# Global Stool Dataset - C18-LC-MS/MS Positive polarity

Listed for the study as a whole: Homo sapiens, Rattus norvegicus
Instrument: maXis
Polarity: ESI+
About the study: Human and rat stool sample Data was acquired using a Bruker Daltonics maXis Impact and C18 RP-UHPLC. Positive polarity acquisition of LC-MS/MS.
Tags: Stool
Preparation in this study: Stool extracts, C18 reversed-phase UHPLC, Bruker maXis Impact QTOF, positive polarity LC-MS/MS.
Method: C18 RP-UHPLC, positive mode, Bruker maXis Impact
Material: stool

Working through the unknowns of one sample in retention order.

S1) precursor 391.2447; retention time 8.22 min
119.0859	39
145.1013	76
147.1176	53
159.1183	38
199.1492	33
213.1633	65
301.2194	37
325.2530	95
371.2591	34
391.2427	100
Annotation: Tentative composition C21H36NaO5+.

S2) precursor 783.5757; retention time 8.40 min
195.1381	4
203.1790	4
337.2516	13	C24H33O+
339.2673	12	C24H35O+
355.2623	29	C24H35O2+
356.2644	9
357.2782	100	C24H37O2+
358.2807	26
373.2738	19	C24H37O3+
374.2744	4
Annotation: [M+H]+ of C48H78O8; a weak lead is CC(CCC(=O)O)C1CCC2C3C(O)CC4CC(OC(=O)CCC(C)C5CCC6C7C(O)CC8CC(O)CCC8(C)C7CC(O)C56C)CCC4(C)C3CCC12C or something close to it.
Chance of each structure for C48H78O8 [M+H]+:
  CC(CCC(=O)O)C1CCC2C3C(O)CC4CC(OC(=O)CCC(C)C5CCC6C7C(O)CC8CC(O)CCC8(C)C7CC(O)C56C)CCC4(C)C3CCC12C 0.21
  CC(CCC(=O)OC1CCC2(C)C(C1)CC(O)C1C2CC(O)C2(C)C(C(C)CCC(=O)O)CCC12)C1CCC2C3CCC4CC(O)CCC4(C)C3CC(O)C12C 0.10
  CC(CCC(=O)OC1CCC2(C)C(C1)CC(O)C1C2CC(O)C2(C)C(C(C)CCC(=O)O)CCC12)C1CCC2C3C(O)CC4CC(O)CCC4(C)C3CCC12C 0.07
  other 0.62

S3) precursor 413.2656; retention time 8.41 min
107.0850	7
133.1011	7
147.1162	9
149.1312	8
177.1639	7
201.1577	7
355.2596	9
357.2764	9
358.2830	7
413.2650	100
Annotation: Likely formula C24H38O4 ([M+Na]+, ion C24H38NaO4+).

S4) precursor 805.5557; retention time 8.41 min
357.2782	3
358.2815	2
411.2498	2
413.2652	100	C24H38NaO4+
414.2690	26
415.2791	36	C24H40NaO4+
416.2835	5
433.2885	6	C33H37+
447.2398	2
467.2612	2
Annotation: [M+Na]+ of C48H78O8; a weak lead is CC(CCC(=O)O)C1CCC2C3C(O)CC4CC(OC(=O)CCC(C)C5CCC6C7C(O)CC8CC(O)CCC8(C)C7CC(O)C56C)CCC4(C)C3CCC12C or something close to it. This ion alone may not settle the call.

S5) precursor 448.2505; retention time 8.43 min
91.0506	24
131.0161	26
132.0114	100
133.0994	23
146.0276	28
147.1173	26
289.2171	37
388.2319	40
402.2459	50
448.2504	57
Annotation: Formula: undetermined. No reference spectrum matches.

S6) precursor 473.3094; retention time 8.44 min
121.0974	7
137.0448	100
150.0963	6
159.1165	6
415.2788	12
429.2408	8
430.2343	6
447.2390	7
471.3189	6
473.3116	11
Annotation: Small ions: 159.1165 C12H15+. Formula: undetermined. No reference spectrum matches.

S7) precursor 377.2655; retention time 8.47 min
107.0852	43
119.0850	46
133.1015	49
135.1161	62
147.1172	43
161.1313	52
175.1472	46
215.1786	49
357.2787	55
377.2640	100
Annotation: Small ions: 135.1161 C10H15+, 133.1015 C10H13+, 119.0850 C9H11+, 107.0852 C8H11+. Formula: undetermined. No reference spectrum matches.

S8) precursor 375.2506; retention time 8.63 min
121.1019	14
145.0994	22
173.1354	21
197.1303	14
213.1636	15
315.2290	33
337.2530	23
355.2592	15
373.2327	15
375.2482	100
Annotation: Tentative composition C21H36NaO4+.

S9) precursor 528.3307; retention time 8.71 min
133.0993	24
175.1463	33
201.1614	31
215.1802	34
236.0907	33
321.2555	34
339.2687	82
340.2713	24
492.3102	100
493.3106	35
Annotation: Likely formula C31H45NO6 ([M+H]+, ion C31H46NO6+).

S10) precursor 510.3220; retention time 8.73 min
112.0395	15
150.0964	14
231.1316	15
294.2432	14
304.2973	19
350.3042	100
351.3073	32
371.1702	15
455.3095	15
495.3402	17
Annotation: Tentative composition C31H44NO5+. This scan alone may not settle the call.

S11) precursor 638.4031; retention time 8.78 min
112.0732	14
134.0600	100	C8H8NO+
135.0610	18
152.0700	71	C8H10NO2+
153.0737	25
175.0025	12
281.1225	14
315.2261	15
442.3397	13
469.3298	13	C30H45O4+ (loss of C8H11NO3)
Annotation: Tentative composition C38H56NO7+. This scan alone may not settle the call.

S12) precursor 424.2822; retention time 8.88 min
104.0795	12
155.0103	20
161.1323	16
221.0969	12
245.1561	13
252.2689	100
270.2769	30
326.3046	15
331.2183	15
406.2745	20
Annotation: Tentative composition C20H43NO6P+. This scan alone may not settle the call.

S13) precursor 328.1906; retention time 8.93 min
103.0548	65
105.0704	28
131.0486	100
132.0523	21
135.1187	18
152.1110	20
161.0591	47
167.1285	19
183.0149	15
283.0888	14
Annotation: Composition C20H26NO3+; not identified further.

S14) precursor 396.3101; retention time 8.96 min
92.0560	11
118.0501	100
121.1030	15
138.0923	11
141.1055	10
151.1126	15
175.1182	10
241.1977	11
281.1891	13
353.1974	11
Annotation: Tentative composition C23H42NO4+.

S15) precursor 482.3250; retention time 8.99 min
145.1004	74	C11H13+
149.1314	29	C11H17+
165.0903	29	C10H13O2+
189.1236	18
199.1470	26	C15H19+
309.2573	100	C23H33+ (loss of C7H11NO4)
310.2632	22
327.2696	16
355.2613	34	C24H35O2+ (loss of C6H9NO2)
482.3237	17	C30H44NO4+ precursor
Annotation: Tentative composition C30H44NO4+. This scan alone may not settle the call.

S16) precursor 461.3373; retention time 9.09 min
95.0845	1
96.0674	1
123.0521	1
141.0658	58	C6H9N2O2+
142.0691	4
143.0706	1
149.0932	1
189.1321	2
443.3282	1
461.3372	100	C27H45N2O4+ precursor
Annotation: Tentative composition C27H45N2O4+.

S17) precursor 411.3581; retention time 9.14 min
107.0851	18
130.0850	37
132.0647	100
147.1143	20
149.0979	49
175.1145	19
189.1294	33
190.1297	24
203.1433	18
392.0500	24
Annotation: Tentative composition C24H47N2O3+. This scan alone may not settle the call. Some main peaks are unassigned, so the spectrum may be mixed.

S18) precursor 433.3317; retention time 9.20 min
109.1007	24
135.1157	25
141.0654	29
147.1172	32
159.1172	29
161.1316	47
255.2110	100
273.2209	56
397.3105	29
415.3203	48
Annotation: Composition C27H45O4+; not identified further.

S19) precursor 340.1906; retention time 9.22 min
103.0549	29	C8H7+
112.0759	57	C6H10NO+
113.0783	17
131.0494	100	C9H7O+
138.0915	25	C8H12NO+
161.0600	36	C10H9O2+ (loss of C11H17NO)
164.1062	24	C10H14NO+ (loss of C11H12O2)
178.1227	16	C11H16NO+ (loss of C10H10O2)
179.1306	35	C11H17NO+•
340.1948	45
Annotation: Tentative composition C21H26NO3+.

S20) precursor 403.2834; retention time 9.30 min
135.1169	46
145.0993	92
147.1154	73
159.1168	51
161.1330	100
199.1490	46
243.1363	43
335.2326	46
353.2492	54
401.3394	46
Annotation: Composition C25H39O4+; not identified further.

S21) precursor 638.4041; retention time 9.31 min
134.0598	65	C8H8NO+
135.0642	14
152.0698	100	C8H10NO2+
180.1026	9
187.1456	11
217.1600	12
377.1493	7
442.1437	8
452.3184	8
638.4011	12	C38H56NO7+ precursor
Annotation: Tentative composition C38H56NO7+.
Chance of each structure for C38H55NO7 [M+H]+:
  CNc1ccccc1C(=O)OC1CC2(C)C(O)CC3(C)C(C(=O)CC4C5(C)CCC(O)C(C)(CO)C5CCC43C)C2CC1(C)C=O 0.07
  CNc1ccccc1C(=O)OC1CC2(C)C(O)CC3(C)C4(C)CCC5C(C)(CO)C(O)CCC5(C)C4CC4OC43C2CC1(C)C=O 0.06
  other 0.87

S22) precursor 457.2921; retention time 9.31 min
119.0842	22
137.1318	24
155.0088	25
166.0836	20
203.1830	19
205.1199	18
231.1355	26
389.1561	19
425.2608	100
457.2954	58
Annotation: Small ions: 137.1318 C10H17+. Formula: undetermined. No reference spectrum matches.

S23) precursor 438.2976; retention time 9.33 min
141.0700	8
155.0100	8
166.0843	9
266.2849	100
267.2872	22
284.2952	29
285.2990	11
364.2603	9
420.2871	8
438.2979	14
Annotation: Composition C21H45NO6P+; not identified further.

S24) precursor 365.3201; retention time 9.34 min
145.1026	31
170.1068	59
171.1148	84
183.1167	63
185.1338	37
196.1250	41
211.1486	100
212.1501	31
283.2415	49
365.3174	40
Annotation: Formula: undetermined. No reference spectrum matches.

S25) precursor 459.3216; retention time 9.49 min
119.0834	7
121.0392	11	C6H5N2O+
133.1035	5
139.0502	77	C6H7N2O2+
140.0530	10
141.0626	7
149.0960	4	C10H13O+
201.1595	5	C10H21N2O2+
441.3132	7
459.3209	100	C27H43N2O4+ precursor
Annotation: Tentative composition C27H43N2O4+.
Chance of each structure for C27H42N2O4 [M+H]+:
  COCC12CCC(C)(O)CC1CCC1C3CCC(C(=O)Cn4cc(OC)cn4)C3(C)CCC12 0.15
  COCC1(O)CCC2(C)C(CCC3C2CCC2(C)C(C(=O)Cn4cc(OC)cn4)CCC32)C1 0.10
  other 0.75

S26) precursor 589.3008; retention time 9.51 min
180.1016	81
299.1391	100	C17H19N2O3+
300.1408	27
301.1552	55	C17H21N2O3+
302.1574	11
303.1699	26	C17H23N2O3+
343.1650	33	C19H23N2O4+
344.1662	11
464.2158	17	C26H30N3O5+ (loss of C7H11NO)
465.2270	9	C28H33O6+ (loss of C5H8N4)
Annotation: [M+H]+ of C33H40N4O6; a weak lead is C=CC1=C(C)C(Cc2[nH]c(Cc3[nH]c(C=C4NC(=O)C(C)=C4CC)c(C)c3CCC(=O)O)c(CCC(=O)O)c2C)NC1=O or something close to it.

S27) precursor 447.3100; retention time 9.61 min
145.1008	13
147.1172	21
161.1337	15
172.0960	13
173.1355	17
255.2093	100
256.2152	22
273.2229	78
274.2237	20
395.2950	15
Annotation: Composition C27H43O5+; not identified further.

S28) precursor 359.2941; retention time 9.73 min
105.0692	35	C8H9+
107.0855	39	C8H11+
109.1008	46	C8H13+
121.1021	66
133.1008	26	C10H13+
135.1159	100	C10H15+
149.1317	65	C11H17+
163.1478	54	C12H19+ (loss of C12H20O2)
177.1638	34	C13H21+ (loss of C11H18O2)
359.2942	38	C24H39O2+ precursor
Annotation: [M+H-H2O]+ of C24H40O3; a weak lead is Lithocholic acid, CC(CCC(=O)O)C1CCC2C3CCC4CC(O)CCC4(C)C3CCC12C or something close to it. Class: Steroids and steroid derivatives.
Chance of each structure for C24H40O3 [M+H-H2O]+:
  Lithocholic acid, CC(CCC(=O)O)C1CCC2C3CCC4CC(O)CCC4(C)C3CCC12C 0.41
  CC(CCC(=O)O)C1CCC2C3CCC4CCCC(O)C4(C)C3CCC12C 0.04
  CC(CCC1CCC2C3CCC4CC(O)CCC4(C)C3CCC12C)C(=O)O 0.03
  other 0.52

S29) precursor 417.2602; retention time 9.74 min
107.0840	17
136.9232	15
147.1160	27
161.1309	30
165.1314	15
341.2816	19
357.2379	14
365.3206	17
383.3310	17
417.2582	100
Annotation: Tentative composition C23H38NaO5+. This ion alone may not settle the call.

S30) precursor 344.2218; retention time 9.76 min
103.0548	6	C8H7+
112.0769	9
131.0498	7
135.0443	100	C8H7O2+
136.0484	11
154.1219	8	C9H16NO+ (loss of C12H14O2)
168.1371	7	C10H18NO+ (loss of C11H12O2)
222.1848	16	C14H24NO+ (loss of C7H6O2)
301.1476	11
344.2209	29	C21H30NO3+ precursor
Annotation: [M+H]+ of C21H29NO3; a weak lead is Piperolein B, O=C(CCCCCCC=Cc1ccc2c(c1)OCO2)N1CCCCC1 or something close to it.
Chance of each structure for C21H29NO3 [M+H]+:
  Piperolein B, O=C(CCCCCCC=Cc1ccc2c(c1)OCO2)N1CCCCC1 0.45
  other 0.55

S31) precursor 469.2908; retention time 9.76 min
98.9844	45	H4O4P+
133.0326	9
155.0095	100	C3H8O5P+
156.0080	9
157.0774	10
161.0559	8
173.0211	14	C3H10O6P+
192.0671	12
323.3087	8
467.2763	10
Annotation: Tentatively the lipid LPG O-16:1 (C22H45O8P, [M+H]+). This scan alone may not settle the call.

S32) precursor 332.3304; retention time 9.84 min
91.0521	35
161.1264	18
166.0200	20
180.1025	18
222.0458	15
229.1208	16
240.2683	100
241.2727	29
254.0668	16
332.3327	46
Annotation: Tentative composition C23H42N+. Some main peaks are unassigned, so the spectrum may be mixed.

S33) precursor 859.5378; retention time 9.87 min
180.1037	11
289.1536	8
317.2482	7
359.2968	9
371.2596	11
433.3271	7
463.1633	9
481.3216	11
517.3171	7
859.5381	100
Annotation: Tentative composition C43H80NaO15+. This ion alone may not settle the call.

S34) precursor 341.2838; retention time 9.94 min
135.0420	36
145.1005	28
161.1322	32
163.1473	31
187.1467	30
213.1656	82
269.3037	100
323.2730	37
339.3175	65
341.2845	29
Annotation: Tentative composition C24H37O+. Some main peaks are unassigned, so the spectrum may be mixed.
